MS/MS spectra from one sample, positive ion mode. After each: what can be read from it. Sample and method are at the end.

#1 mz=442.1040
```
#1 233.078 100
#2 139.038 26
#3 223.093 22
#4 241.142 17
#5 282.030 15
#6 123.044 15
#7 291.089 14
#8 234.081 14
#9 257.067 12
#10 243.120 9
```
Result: No formula scored well. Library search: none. It comes off at 1.6 min.

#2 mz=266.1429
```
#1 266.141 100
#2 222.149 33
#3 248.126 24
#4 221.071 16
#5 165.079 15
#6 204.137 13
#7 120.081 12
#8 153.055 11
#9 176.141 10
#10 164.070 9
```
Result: No formula scored well. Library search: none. It comes off at 2.2 min.

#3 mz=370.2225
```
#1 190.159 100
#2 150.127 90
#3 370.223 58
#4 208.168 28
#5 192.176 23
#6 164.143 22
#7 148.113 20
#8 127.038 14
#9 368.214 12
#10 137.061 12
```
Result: Ion formula probably C19H32NO6+. Confidence 0.59. It comes off at 2.3 min.
Peaks:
- 127.038 C6H7O3+
- 137.061 C8H9O2+
- 148.113 C10H14N+
- 150.127 C10H16N+
- 164.143 C11H18N+
- 190.159 C13H20N+ loss of C6H12O6
- 192.176 C13H22N+ loss of C6H10O6
- 208.168 C13H22NO+ loss of C6H10O5
- 370.223 precursor

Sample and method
Organism or sample type: Homo sapiens
MS platform: impact
Study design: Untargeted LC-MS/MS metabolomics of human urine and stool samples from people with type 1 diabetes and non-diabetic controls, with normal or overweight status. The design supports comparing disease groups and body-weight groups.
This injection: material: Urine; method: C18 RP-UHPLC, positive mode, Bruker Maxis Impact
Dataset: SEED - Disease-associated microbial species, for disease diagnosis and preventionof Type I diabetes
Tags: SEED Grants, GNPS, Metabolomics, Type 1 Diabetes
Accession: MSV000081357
